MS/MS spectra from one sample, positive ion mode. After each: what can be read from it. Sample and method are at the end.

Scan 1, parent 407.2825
105.0694 11 C8H9+
307.2456 28
325.2549 32 C23H33O+ loss of CH6O4
326.2563 7
335.2380 20 C24H31O+ loss of H8O4
353.2497 100 C24H33O2+ loss of 3 H2O
354.2592 17
371.2605 49 C24H35O3+ loss of 2 H2O
372.2661 9
389.2707 20 C24H37O4+ loss of H2O
Assignment: [M+H]+ of C24H38O5; probably 3-alpha-7-beta-12-keto, CC(CCC(=O)O)C1CCC2C3C(O)CC4CC(O)CCC4(C)C3CC(=O)C12C or a near isomer. Class: Steroids and steroid derivatives. Eluted at 12.9 min.
Structure candidates for C24H38O5 [M+H]+, most likely first: 0.31 3-alpha-7-beta-12-keto, CC(CCC(=O)O)C1CCC2C3C(O)CC4CC(O)CCC4(C)C3CC(=O)C12C; 0.04 3alpha,12beta-Dihydroxy-11-oxo-5beta-cholan-24-oic Acid, CC(CCC(=O)O)C1CCC2C3CCC4CC(O)CCC4(C)C3C(=O)C(O)C12C; 0.03 3alpha,9alpha-Dihydroxy-11-oxo-5beta-cholan-24-oic Acid, CC(CCC(=O)O)C1CCC2C3CCC4CC(O)CCC4(C)C3(O)C(=O)CC12C; 0.03 CC(CCC(=O)O)C1CCC2C3C(O)C(=O)C4CC(O)CCC4(C)C3CCC12C; 0.59 none of these

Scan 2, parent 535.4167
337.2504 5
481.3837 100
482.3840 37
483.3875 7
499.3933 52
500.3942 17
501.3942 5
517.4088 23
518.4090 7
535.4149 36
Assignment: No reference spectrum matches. No formula scored well. Precursor loses 2 H2O to 499.3933, 3 H2O to 481.3837. Eluted at 14.8 min.

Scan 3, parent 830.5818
335.2399 25
353.2513 67 C17H37O7+
354.2540 44 C24H34O2+•
371.2615 27 C27H33N+•
372.2653 17 C24H36O3+•
389.2722 39 C27H35NO+•
390.2753 26 C24H38O4+•
424.3105 100 C32H40+•
425.3141 70
814.5634 20 C48H78O10+•
Assignment: [2M+NH4]+ of C24H38O5; probably 7-Ketodeoxycholic acid, CC(CCC(=O)O)C1CCC2C3C(=O)CC4CC(O)CCC4(C)C3CC(O)C12C or a near isomer. This ion alone may not settle the call. Eluted at 15.0 min.

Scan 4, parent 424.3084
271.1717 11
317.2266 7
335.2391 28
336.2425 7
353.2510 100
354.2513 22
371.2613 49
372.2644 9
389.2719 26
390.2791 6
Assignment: The ion is C24H42NO5+. Eluted at 15.0 min.

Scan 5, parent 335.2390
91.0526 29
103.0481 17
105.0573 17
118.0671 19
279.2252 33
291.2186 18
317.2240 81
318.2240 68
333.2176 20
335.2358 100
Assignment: Tentative composition C24H31O+. This ion alone may not settle the call. Much of the strong signal is not assigned to this ion. Eluted at 15.1 min.

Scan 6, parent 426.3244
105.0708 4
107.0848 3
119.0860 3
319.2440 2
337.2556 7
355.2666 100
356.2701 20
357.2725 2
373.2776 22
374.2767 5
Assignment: Tentative composition C24H44NO5+. The call may need more than this one scan. Eluted at 13.6 min.

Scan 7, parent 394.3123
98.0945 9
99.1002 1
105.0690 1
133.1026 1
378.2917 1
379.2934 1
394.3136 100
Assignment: The ion is C27H40NO+. Eluted at 15.0 min.

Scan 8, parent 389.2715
317.2149 26
335.2370 37 C24H31O+ loss of 3 H2O
336.2397 21
337.2519 14
353.2503 90 C24H33O2+ loss of 2 H2O
354.2575 27 C24H34O2+•
355.2679 30
370.2244 14
371.2567 100 C24H35O3+ loss of H2O
372.2715 18
Assignment: C24H37O4+; most likely C24H36O4 as [M+H]+. No structure assigned. Class: Steroids and steroid derivatives. Eluted at 13.8 min.
Structure candidates for C24H36O4 [M+H]+, most likely first: 0.18 3,12-Diketocholanic acid, CC(CCC(=O)O)C1CCC2C3CCC4CC(=O)CCC4(C)C3CC(=O)C12C; 0.07 3beta-Hydroxy-11-oxo-5beta-chol-8-en-24-oic Acid, CC(CCC(=O)O)C1CCC2C3=C(C(=O)CC21C)C1(C)CCC(O)CC1CC3; 0.04 7alpha-hydroxy-3-oxochol-4-en-24-oate, CC(CCC(=O)O)C1CCC2C3C(O)CC4=CC(=O)CCC4(C)C3CCC12C; 0.71 none of these

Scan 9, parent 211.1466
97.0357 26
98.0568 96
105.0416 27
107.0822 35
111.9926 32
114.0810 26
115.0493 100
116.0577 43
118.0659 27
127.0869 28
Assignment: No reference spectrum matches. No formula scored well. Eluted at 13.0 min.

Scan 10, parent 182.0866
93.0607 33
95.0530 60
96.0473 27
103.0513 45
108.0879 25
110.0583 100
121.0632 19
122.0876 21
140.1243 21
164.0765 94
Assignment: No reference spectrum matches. No formula scored well. Eluted at 13.8 min.

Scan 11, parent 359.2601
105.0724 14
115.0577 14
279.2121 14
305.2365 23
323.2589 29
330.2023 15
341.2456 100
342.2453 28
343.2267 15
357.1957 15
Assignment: Tentative composition C23H35O3+. Much of the strong signal is not assigned to this ion. Eluted at 14.9 min.

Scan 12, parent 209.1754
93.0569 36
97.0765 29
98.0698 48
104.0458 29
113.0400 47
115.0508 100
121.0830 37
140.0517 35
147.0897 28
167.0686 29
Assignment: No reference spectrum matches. No formula scored well. By mass alone: 97.0765 C5H9N2+. Eluted at 13.8 min.

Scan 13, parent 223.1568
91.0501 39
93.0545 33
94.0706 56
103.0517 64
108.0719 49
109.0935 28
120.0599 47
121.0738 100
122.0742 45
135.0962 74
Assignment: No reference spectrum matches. No formula scored well. Eluted at 13.2 min.

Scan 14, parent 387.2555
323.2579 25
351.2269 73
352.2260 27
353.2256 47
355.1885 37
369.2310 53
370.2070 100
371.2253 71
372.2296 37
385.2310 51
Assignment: Tentative composition C24H35O4+. Possibly formed in the source. Much of the strong signal is not assigned to this ion. Eluted at 14.0 min.

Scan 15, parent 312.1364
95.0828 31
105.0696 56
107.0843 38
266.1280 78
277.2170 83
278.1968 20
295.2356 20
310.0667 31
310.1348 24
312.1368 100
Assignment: Tentative composition C17H18N3O3+. Eluted at 14.1 min.

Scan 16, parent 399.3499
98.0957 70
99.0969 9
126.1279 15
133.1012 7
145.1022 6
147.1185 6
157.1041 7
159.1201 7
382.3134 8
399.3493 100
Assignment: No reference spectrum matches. No formula scored well. By mass alone: 145.1022 C11H13+, 133.1012 C10H13+, 126.1279 C8H16N+, 98.0957 C6H12N+. Eluted at 13.0 min.

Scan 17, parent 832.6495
337.2541 37 C24H33O+
338.2584 22 C22H32N3+
354.2813 83 C24H36NO+
355.2851 54 C21H39O4+
372.2935 25
408.3144 100
409.3173 64 C21H45O7+
815.6204 29 C48H83N2O8+ loss of NH3
816.6221 64 C48H84N2O8+•
817.6251 26
Assignment: Tentative composition C48H86N3O8+. This ion alone may not settle the call. Eluted at 14.4 min.

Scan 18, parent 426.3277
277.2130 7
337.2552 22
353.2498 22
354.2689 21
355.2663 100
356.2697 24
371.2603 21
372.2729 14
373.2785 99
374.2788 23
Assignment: Tentatively cholic acid, CC(CCC(=O)O)C1CCC2C3C(O)CC4CC(O)CCC4(C)C3CC(O)C12C or a related isomer (C24H40O5, [M+NH4]+). Eluted at 14.6 min.

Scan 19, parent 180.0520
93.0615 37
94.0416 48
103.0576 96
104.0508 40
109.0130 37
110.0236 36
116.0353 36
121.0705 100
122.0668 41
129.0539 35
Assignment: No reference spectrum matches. No formula scored well. Precursor loses CH2O2 + H2O to 116.0353. By mass alone: 110.0236 C5H4NO2+. Eluted at 12.4 min.

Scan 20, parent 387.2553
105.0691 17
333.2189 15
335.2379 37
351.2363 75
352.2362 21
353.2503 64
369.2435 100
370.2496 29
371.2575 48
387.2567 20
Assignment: The ion is C24H35O4+. Eluted at 15.2 min.

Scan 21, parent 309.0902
263.0833 74 C16H11N2O2+ loss of CH2O2
264.0885 15
281.0905 44 C16H13N2O3+ loss of CO
282.1034 11
291.0776 22 C17H11N2O3+ loss of H2O
291.1901 3
292.0811 5
293.1268 3
293.2547 4
309.0883 100 C17H13N2O4+ precursor
Assignment: Tentatively Flazin, O=C(O)c1cc2c([nH]c3ccccc32)c(-c2ccc(CO)o2)n1 (C17H12N2O4, [M+H]+). Eluted at 11.9 min.
Structure candidates for C17H12N2O4 [M+H]+, most likely first: 0.67 Flazin, O=C(O)c1cc2c([nH]c3ccccc32)c(-c2ccc(CO)o2)n1; 0.05 O=C(O)c1ccc2c(=O)n3c(c(O)c2n1)-c1ccccc1CC3; 0.28 none of these

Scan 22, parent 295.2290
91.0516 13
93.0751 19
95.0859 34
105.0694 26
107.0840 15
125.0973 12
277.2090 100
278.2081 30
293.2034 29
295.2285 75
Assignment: Tentative composition C18H31O3+. Much of the strong signal is not assigned to this ion. Eluted at 14.1 min.

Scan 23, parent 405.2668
305.2273 22 C23H29+
323.2344 44
324.2410 9
333.2231 14 C24H29O+ loss of H8O4
351.2343 100 C24H31O2+ loss of 3 H2O
352.2369 29
369.2470 81
370.2534 16 C24H34O3+•
387.2559 31 C24H35O4+ loss of H2O
388.2558 10
Assignment: C24H37O5+; most likely C24H36O5 as [M+H]+. No structure assigned. Class: Steroids and steroid derivatives. Eluted at 14.0 min.
Structure candidates for C24H36O5 [M+H]+, most likely first: 0.29 7beta-hydroxy-3,12-dioxo-5beta-cholan-24-oate, CC(CCC(=O)O)C1CCC2C3C(O)CC4CC(=O)CCC4(C)C3CC(=O)C12C; 0.04 2beta,3beta-Dihydroxy-6-oxo-5alpha-chol-7-en-24-oic acid, CC(CCC(=O)O)C1CCC2C3=CC(=O)C4CC(O)C(O)CC4(C)C3CCC21C; 0.04 6,7-diketolithocholic acid, CC(CCC(=O)O)C1CCC2C3C(=O)C(=O)C4CC(O)CCC4(C)C3CCC12C; 0.63 none of these

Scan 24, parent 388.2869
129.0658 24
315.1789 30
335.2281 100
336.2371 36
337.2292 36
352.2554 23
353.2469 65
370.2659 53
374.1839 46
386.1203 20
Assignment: Tentative composition C24H38NO3+. Much of the strong signal is not assigned to this ion. Eluted at 13.1 min.

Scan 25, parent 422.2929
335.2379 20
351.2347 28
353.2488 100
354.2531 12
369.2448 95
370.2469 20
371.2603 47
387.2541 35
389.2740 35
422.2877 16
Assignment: C24H40NO5+; most likely C24H36O5 as [M+NH4]+. No structure assigned. Eluted at 15.2 min.

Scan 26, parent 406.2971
317.2305 18
335.2383 100 C24H31O+ loss of H9NO3
336.2416 20
352.2650 44 C24H34NO+ loss of 3 H2O
353.2497 60 C24H33O2+ loss of 2 H2O + NH3
354.2527 10
370.2768 47 C24H36NO2+ loss of 2 H2O
371.2714 19
388.2900 34
389.2846 12
Assignment: Tentative composition C24H40NO4+. Eluted at 13.1 min.
Structure candidates for C24H39NO4 [M+H]+, most likely first: 0.18 CC(CCC(N)=O)C1CCC2C3C(=O)CC4CC(O)CCC4(C)C3CC(O)C12C (in silico); 0.82 none of these

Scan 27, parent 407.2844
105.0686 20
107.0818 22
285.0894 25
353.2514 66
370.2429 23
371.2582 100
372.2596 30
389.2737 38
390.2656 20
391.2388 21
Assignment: C24H39O5+; most likely C24H38O5 as [M+H]+. No structure assigned. Much of the strong signal is not assigned to this ion. Eluted at 13.8 min.

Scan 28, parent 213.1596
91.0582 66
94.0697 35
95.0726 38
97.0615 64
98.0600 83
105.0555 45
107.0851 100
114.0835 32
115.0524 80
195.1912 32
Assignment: The ion at 107.0851 would be the monomer if this is a proton-bound dimer. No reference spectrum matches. No formula scored well. By mass alone: 107.0851 C8H11+. Eluted at 14.2 min.

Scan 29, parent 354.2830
95.0905 11
105.0691 24 C8H9+
107.0794 10
267.1996 10
301.1906 12
319.2425 53 C24H31+ loss of H2O + NH3
320.2278 11
336.1887 33
337.2549 100 C24H33O+ loss of NH3
338.2712 20
Assignment: Tentative composition C24H36NO+. Eluted at 14.5 min.

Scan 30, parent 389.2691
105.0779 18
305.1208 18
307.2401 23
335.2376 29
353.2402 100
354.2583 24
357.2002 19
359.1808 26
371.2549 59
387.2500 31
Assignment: Tentative composition C24H37O4+. This scan alone may not settle the call. Eluted at 12.9 min.

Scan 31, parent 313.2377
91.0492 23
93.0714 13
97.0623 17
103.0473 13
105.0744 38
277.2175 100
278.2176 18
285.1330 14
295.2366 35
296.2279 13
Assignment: Tentative composition C18H33O4+. Possibly formed in the source. Much of the strong signal is not assigned to this ion. Eluted at 14.2 min.

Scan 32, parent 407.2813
105.0699 6 C8H9+
307.2458 22
308.2461 5
335.2388 22 C24H31O+ loss of H8O4
336.2389 4
353.2492 100 C24H33O2+ loss of 3 H2O
354.2556 19 C24H34O2+•
371.2605 30 C24H35O3+ loss of 2 H2O
372.2646 4
389.2741 11
Assignment: [M+H]+ of C24H38O5; probably 3-alpha-7-beta-12-keto, CC(CCC(=O)O)C1CCC2C3C(O)CC4CC(O)CCC4(C)C3CC(=O)C12C or a near isomer. Class: Steroids and steroid derivatives. Eluted at 15.1 min.
Structure candidates for C24H38O5 [M+H]+, most likely first: 0.32 3-alpha-7-beta-12-keto, CC(CCC(=O)O)C1CCC2C3C(O)CC4CC(O)CCC4(C)C3CC(=O)C12C; 0.04 3alpha,12beta-Dihydroxy-11-oxo-5beta-cholan-24-oic Acid, CC(CCC(=O)O)C1CCC2C3CCC4CC(O)CCC4(C)C3C(=O)C(O)C12C; 0.03 3alpha,9alpha-Dihydroxy-11-oxo-5beta-cholan-24-oic Acid, CC(CCC(=O)O)C1CCC2C3CCC4CC(O)CCC4(C)C3(O)C(=O)CC12C; 0.03 CC(CCC(=O)O)C1CCC2C3C(O)C(=O)C4CC(O)CCC4(C)C3CCC12C; 0.58 none of these

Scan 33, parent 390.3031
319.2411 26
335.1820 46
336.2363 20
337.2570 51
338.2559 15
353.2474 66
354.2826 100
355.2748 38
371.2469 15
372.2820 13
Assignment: The ion is C24H40NO3+. Much of the strong signal is not assigned to this ion. Eluted at 14.5 min.

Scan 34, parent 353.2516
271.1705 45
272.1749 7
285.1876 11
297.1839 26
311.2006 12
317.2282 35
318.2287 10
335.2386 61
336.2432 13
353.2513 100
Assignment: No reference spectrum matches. Candidate ion formulas, none certain: C24H33O2+ 0.91. Under C24H33O2+: assigned ions: 335.2386 C24H31O+, 317.2282 C24H29+, 311.2006 C21H27O2+, 297.1839 C20H25O2+, 271.1705 C18H23O2+. Precursor loses H2O to 335.2386, 2 H2O to 317.2282, C3H6 to 311.2006, C5H8 to 285.1876. Eluted at 15.0 min.

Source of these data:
Mass spectrometer: micrOTOF-Q II
Preparation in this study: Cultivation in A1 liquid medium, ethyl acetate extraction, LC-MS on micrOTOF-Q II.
Study design: Marine bacterial isolates were grown in A1 liquid medium and extracted with ethyl acetate for molecular networking. The runs cover different isolates plus a medium control.
This injection: material: culture extract; run type: medium control; extract: ethyl acetate; medium: A1 liquid medium
Project: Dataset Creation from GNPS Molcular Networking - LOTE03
